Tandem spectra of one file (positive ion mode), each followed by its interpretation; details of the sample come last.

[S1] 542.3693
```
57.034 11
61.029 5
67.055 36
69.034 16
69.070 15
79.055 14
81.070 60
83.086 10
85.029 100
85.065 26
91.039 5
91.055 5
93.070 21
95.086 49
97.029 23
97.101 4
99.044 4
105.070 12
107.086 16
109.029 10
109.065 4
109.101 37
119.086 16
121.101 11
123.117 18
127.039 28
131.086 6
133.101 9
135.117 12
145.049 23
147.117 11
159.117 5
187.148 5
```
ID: By mass alone: 95.086 C7H11+, 85.029 C4H5O2+, 81.070 C6H9+. Eluted at 389 s.

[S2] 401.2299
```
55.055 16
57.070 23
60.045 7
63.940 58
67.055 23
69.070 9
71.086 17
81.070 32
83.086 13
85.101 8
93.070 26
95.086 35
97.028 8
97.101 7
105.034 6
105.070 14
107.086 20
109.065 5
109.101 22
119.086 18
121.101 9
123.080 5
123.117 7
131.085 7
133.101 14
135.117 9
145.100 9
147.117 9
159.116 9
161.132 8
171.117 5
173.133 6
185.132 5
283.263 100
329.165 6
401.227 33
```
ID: By mass alone: 95.086 C7H11+, 93.070 C7H9+, 81.070 C6H9+. Eluted at 390 s.

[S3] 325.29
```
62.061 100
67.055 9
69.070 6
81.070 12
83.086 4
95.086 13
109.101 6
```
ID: By mass alone: 95.086 C7H11+, 81.070 C6H9+, 62.061 C2H8NO+. Eluted at 391 s.

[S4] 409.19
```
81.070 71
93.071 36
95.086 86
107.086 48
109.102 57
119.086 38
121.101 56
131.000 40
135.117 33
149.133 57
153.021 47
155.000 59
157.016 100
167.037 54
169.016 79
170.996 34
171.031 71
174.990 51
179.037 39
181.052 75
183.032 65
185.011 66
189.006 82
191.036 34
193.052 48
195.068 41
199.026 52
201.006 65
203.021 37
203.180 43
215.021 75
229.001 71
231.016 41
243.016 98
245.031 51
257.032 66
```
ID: Reads as metal adduct ion. Estimated probability 0.54. Eluted at 394 s.

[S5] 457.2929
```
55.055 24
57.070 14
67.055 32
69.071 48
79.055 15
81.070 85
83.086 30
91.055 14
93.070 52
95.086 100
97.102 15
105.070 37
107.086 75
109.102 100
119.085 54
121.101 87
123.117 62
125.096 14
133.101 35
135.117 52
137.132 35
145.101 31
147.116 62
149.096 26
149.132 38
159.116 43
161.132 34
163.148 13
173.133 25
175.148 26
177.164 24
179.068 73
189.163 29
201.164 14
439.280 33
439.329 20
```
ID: By mass alone: 109.102 C8H13+, 95.086 C7H11+, 81.070 C6H9+. Eluted at 397 s.

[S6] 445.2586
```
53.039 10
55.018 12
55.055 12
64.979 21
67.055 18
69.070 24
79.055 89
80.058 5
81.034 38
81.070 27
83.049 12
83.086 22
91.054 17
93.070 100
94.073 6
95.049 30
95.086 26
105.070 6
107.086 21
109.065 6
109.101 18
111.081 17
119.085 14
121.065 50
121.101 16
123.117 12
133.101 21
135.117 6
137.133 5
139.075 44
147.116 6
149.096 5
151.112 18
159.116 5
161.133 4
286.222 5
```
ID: By mass alone: 93.070 C7H9+, 81.034 C5H5O+, 79.055 C6H7+. Eluted at 401 s.

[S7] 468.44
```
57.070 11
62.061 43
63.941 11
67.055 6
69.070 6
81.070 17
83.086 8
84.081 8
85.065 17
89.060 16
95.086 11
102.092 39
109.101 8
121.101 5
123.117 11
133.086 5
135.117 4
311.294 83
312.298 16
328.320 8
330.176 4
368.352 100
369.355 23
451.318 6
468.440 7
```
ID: By mass alone: 102.092 C5H12NO+, 81.070 C6H9+, 62.061 C2H8NO+. Eluted at 403 s.

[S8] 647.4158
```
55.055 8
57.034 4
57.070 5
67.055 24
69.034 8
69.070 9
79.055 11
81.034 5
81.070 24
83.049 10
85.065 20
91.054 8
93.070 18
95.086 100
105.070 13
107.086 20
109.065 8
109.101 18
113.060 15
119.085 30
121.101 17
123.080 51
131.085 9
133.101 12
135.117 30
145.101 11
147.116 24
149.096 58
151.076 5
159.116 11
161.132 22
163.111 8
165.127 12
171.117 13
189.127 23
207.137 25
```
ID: By mass alone: 119.085 C9H11+, 95.086 C7H11+, 81.070 C6H9+. Eluted at 404 s.

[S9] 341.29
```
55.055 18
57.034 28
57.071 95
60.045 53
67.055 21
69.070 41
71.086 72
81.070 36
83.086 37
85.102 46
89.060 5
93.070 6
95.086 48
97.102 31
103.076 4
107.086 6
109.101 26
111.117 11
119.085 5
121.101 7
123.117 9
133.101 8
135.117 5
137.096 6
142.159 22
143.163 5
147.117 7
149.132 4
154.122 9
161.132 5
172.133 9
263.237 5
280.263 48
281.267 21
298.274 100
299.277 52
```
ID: By mass alone: 71.086 C5H11+, 60.045 C2H6NO+, 57.071 C4H9+. Eluted at 405 s.

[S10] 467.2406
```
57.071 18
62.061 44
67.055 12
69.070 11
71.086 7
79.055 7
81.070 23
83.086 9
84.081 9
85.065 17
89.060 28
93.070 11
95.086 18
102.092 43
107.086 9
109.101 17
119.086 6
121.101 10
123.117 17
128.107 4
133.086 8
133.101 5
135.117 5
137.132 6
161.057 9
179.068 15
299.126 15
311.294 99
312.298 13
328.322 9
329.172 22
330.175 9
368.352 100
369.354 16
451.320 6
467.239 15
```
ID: By mass alone: 102.092 C5H12NO+, 89.060 C4H9O2+, 62.061 C2H8NO+. Often a marker: 89.060 (polyethylene glycol unit); isomers are possible. Eluted at 405 s.

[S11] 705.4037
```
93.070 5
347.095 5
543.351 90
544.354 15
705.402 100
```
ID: By mass alone: 93.070 C7H9+. Eluted at 405 s.

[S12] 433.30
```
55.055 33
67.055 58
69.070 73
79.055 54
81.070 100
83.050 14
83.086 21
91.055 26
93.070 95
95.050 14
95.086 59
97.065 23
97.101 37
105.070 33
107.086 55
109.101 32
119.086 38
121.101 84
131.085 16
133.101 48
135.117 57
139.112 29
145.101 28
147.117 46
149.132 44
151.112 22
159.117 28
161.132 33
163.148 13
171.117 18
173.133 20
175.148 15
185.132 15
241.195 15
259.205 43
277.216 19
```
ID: By mass alone: 93.070 C7H9+, 81.070 C6H9+, 69.070 C5H9+. Eluted at 406 s.

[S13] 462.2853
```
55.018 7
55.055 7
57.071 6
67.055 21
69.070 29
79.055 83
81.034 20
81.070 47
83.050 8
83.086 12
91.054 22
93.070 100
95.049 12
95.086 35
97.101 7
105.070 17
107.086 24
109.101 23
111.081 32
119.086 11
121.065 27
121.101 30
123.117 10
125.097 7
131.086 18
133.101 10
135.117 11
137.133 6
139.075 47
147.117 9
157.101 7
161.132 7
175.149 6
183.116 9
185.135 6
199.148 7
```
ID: By mass alone: 93.070 C7H9+, 81.070 C6H9+, 79.055 C6H7+. Eluted at 406 s.

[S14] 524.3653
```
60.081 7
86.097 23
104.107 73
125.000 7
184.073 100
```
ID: By mass alone: 104.107 C5H14NO+, 86.097 C5H12N+, 60.081 C3H10N+. Often a marker: 104.107 (choline); isomers are possible. Eluted at 408 s.

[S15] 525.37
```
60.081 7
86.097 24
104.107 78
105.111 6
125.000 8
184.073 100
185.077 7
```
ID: By mass alone: 104.107 C5H14NO+, 86.097 C5H12N+, 60.081 C3H10N+. Often a marker: 104.107 (choline); isomers are possible. Eluted at 409 s.

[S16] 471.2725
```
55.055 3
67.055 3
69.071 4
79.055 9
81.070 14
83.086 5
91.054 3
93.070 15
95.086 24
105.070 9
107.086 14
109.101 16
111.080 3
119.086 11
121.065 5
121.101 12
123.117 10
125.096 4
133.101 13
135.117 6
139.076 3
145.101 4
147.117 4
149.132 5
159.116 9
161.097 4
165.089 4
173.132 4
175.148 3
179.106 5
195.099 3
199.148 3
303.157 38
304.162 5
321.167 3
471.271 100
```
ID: By mass alone: 109.101 C8H13+, 95.086 C7H11+, 93.070 C7H9+. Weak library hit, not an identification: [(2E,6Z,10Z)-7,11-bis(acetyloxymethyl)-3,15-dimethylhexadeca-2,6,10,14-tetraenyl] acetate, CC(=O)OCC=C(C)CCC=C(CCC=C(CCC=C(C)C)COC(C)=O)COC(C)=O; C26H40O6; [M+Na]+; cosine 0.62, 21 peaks. Eluted at 414 s.

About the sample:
Organism or sample type: Euphorbiaceae
Mass spectrometer: Q-Exactive Plus
Preparation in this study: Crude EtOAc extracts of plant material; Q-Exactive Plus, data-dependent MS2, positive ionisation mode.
This injection: material: plant crude extract; extract: ethyl acetate; setting: New Caledonia; method: Q-Exactive Plus, ddMS2, positive mode
Project: New Caledonian Euphorbiaceae part1
